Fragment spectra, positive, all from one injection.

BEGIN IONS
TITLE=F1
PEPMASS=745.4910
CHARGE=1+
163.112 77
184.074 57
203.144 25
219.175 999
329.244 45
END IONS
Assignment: Tentative composition C44H65N4O6+. Another ion of the same compound would help confirm this. Estimated probability 0.72. Retention time: 665 s.
Peak assignments: 163.112 C11H15O+ | 219.175 C15H23O+ | 329.244 C17H33N2O4+

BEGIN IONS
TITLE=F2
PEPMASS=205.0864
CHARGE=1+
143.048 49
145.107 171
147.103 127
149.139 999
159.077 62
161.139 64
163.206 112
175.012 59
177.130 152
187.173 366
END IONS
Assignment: Tentative composition C12H13O3+. This scan alone may not settle the call. Some main peaks are unassigned, so the spectrum may be mixed. Retention time: 738 s.

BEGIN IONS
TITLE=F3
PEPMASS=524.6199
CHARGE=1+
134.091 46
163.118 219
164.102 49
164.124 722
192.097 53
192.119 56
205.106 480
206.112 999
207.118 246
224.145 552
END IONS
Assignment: Likely inorganic or metal-containing ion. This scan alone may not settle the call. Estimated probability 0.76. Retention time: 706 s.

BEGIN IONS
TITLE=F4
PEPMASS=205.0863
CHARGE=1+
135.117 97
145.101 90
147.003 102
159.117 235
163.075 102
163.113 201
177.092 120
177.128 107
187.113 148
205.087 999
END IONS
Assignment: Tentative composition C12H13O3+. This scan alone may not settle the call. Retention time: 620 s.

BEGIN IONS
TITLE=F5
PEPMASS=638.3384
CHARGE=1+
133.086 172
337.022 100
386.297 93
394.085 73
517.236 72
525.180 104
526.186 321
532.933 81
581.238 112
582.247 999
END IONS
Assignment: Tentative composition C33H54NO7P2+. Another ion of the same compound would help confirm this. Some main peaks are unassigned, so the spectrum may be mixed. Retention time: 729 s.

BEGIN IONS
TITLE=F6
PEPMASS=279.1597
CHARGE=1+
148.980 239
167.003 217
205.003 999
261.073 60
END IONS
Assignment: Ion formula C16H23O4+; adduct and structure open. This scan alone may not settle the call. Some main peaks are unassigned, so the spectrum may be mixed. Retention time: 693 s.

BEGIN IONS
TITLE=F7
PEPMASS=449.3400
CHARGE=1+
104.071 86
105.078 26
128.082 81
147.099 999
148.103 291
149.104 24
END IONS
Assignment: Tentative composition C26H45N2O4+. This scan alone may not settle the call. Some main peaks are unassigned, so the spectrum may be mixed. Retention time: 709 s.

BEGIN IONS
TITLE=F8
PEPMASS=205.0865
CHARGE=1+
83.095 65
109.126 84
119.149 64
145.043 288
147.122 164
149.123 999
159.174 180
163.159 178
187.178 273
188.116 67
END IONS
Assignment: Tentative composition C12H13O3+. This scan alone may not settle the call. Some main peaks are unassigned, so the spectrum may be mixed. Retention time: 632 s.

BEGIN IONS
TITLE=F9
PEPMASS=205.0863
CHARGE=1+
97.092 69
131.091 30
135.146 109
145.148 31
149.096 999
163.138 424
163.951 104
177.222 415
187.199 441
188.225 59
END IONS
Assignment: Tentative composition C12H13O3+. This scan alone may not settle the call. Some main peaks are unassigned, so the spectrum may be mixed. Retention time: 651 s.

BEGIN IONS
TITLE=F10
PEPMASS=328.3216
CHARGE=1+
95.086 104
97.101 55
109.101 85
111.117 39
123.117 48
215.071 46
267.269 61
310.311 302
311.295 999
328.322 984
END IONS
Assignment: Likely NAE 18:0, CCCCCCCCCCCCCCCCCC(=O)NCCO or a close isomer (C20H41NO2, [M+H]+). Likely class: Organonitrogen compounds. Estimated probability 0.70. Retention time: 644 s.
Candidates for C20H41NO2 [M+H]+, with the chance of each: 0.70 NAE 18:0, CCCCCCCCCCCCCCCCCC(=O)NCCO | 0.30 something else
Peak assignments: 95.086 C7H11+ | 97.101 C7H13+ | 109.101 C8H13+ | 123.117 C9H15+ | 267.269 C18H35O+ loss of C2H7NO | 310.311 C20H40NO+ loss of H2O | 311.295 C20H39O2+ loss of NH3 | 328.322 precursor

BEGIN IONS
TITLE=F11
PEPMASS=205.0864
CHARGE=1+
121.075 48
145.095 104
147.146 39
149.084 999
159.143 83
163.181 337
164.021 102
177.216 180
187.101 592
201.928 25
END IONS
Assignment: Tentative composition C12H13O3+. This scan alone may not settle the call. Some main peaks are unassigned, so the spectrum may be mixed. Retention time: 641 s.

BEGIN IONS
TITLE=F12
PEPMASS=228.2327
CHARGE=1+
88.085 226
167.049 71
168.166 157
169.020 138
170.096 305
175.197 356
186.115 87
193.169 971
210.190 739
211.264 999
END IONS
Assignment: Tentative composition C14H30NO+. This scan alone may not settle the call. Retention time: 627 s.

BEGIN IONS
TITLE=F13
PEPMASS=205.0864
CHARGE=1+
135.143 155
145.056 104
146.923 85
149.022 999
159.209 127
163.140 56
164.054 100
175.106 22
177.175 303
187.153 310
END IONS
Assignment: Tentative composition C12H13O3+. This scan alone may not settle the call. Some main peaks are unassigned, so the spectrum may be mixed. Retention time: 760 s.

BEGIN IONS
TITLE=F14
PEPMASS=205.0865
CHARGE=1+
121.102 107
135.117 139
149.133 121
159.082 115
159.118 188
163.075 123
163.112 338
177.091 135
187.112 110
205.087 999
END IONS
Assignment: Tentative composition C12H13O3+. This scan alone may not settle the call. Retention time: 632 s.

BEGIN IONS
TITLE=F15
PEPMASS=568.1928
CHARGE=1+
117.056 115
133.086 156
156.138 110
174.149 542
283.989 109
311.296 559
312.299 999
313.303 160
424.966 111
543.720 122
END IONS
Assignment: Likely siloxane background ion. This scan alone may not settle the call. Estimated probability 0.93. Retention time: 670 s.

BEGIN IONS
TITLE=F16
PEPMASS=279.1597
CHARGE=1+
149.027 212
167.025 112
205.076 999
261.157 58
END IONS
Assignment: Ion formula C16H23O4+; adduct and structure open. This scan alone may not settle the call. Some main peaks are unassigned, so the spectrum may be mixed. Retention time: 723 s.

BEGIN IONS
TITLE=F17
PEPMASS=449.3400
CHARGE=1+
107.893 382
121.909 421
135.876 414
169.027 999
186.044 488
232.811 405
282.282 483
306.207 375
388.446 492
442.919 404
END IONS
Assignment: Tentative composition C26H45N2O4+. This scan alone may not settle the call. Retention time: 764 s.

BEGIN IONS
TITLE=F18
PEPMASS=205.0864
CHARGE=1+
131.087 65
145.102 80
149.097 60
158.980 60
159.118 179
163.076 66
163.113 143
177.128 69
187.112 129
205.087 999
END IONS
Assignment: Tentative composition C12H13O3+. This scan alone may not settle the call. Retention time: 689 s.

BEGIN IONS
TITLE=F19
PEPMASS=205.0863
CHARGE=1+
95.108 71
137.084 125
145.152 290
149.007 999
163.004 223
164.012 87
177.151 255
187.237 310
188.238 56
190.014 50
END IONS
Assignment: Tentative composition C12H13O3+. This scan alone may not settle the call. Some main peaks are unassigned, so the spectrum may be mixed. Retention time: 621 s.

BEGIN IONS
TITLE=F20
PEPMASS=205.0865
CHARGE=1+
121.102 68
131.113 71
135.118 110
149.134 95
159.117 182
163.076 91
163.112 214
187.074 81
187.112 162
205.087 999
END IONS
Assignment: Tentative composition C12H13O3+. This scan alone may not settle the call. Retention time: 677 s.

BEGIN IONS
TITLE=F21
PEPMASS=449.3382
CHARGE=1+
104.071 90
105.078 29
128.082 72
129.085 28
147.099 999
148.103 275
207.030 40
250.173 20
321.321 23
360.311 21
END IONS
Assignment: Tentative composition C26H45N2O4+. This scan alone may not settle the call. Some main peaks are unassigned, so the spectrum may be mixed. Retention time: 695 s.

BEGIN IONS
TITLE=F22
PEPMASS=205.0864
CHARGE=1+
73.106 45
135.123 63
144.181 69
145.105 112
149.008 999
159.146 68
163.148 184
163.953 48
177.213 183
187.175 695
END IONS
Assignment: Ion formula C12H13O3+; adduct and structure open. This scan alone may not settle the call. Some main peaks are unassigned, so the spectrum may be mixed. Retention time: 721 s.

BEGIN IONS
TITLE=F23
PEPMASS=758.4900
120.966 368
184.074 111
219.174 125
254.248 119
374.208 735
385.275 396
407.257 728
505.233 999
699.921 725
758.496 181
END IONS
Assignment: Candidate ion formulas, none certain: C36H72NO15+, score 0.15. Retention time: 639 s.

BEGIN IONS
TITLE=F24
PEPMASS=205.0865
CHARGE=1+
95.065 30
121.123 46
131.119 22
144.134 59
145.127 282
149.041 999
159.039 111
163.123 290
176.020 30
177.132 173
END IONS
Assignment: Tentative composition C12H13O3+. This scan alone may not settle the call. Some main peaks are unassigned, so the spectrum may be mixed. Retention time: 678 s.

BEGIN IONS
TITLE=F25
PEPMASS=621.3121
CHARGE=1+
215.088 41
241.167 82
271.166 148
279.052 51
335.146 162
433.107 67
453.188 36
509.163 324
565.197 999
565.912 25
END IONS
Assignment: Ion formula C33H51O7P2+; adduct and structure open. This scan alone may not settle the call. Some main peaks are unassigned, so the spectrum may be mixed. Retention time: 733 s.

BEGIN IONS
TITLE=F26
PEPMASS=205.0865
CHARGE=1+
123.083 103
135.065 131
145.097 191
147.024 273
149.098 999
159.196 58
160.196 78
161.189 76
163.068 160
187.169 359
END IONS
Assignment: Tentative composition C12H13O3+. This scan alone may not settle the call. Some main peaks are unassigned, so the spectrum may be mixed. Retention time: 749 s.

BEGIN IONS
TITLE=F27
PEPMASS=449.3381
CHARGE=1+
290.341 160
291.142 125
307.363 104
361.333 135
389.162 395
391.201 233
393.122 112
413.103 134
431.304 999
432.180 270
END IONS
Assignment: Tentative composition C26H45N2O4+. This scan alone may not settle the call. Retention time: 683 s.

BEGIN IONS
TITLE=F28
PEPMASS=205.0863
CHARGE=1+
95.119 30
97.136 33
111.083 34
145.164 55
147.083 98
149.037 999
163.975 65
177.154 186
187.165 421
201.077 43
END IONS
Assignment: Tentative composition C12H13O3+. This scan alone may not settle the call. Some main peaks are unassigned, so the spectrum may be mixed. Retention time: 665 s.

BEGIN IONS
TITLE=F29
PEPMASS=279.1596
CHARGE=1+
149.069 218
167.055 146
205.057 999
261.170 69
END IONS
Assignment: Ion formula C16H23O4+; adduct and structure open. This scan alone may not settle the call. Some main peaks are unassigned, so the spectrum may be mixed. Retention time: 712 s.

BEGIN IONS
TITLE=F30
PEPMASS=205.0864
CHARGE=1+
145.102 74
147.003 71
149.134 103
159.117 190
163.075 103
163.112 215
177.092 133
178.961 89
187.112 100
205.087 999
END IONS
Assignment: Tentative composition C12H13O3+. This scan alone may not settle the call. Retention time: 759 s.

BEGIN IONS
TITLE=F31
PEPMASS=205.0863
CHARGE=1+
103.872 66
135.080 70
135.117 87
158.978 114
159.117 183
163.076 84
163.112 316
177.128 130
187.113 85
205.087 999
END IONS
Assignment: Tentative composition C12H13O3+. This scan alone may not settle the call. Retention time: 650 s.

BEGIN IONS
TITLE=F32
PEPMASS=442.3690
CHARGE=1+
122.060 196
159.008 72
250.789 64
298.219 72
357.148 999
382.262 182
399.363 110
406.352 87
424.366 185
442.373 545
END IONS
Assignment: Mass differences fit HNCO to 399.363. Retention time: 750 s.

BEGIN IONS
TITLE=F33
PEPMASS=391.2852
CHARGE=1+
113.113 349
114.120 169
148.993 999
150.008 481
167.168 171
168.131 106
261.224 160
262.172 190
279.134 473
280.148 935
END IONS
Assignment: Tentative composition C24H39O4+. This scan alone may not settle the call. Some main peaks are unassigned, so the spectrum may be mixed. Retention time: 693 s.

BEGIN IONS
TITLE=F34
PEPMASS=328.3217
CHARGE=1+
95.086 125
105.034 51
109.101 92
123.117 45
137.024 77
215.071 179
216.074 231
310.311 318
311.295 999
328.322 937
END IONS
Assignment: Likely NAE 18:0, CCCCCCCCCCCCCCCCCC(=O)NCCO or a close isomer (C20H41NO2, [M+H]+). Likely class: Organonitrogen compounds. Estimated probability 0.72. Retention time: 656 s.
Candidates for C20H41NO2 [M+H]+, with the chance of each: 0.72 NAE 18:0, CCCCCCCCCCCCCCCCCC(=O)NCCO | 0.28 something else
Peak assignments: 95.086 C7H11+ | 109.101 C8H13+ | 123.117 C9H15+ | 310.311 C20H40NO+ loss of H2O | 311.295 C20H39O2+ loss of NH3 | 328.322 precursor

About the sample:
Sample origin: Homo sapiens
Instrument: LTQ Velos ETD
Sample: clinical group: reference population (no known metabolic disease); material: cerebrospinal fluid; method: lipidomics LC-MS/MS positive mode
Study: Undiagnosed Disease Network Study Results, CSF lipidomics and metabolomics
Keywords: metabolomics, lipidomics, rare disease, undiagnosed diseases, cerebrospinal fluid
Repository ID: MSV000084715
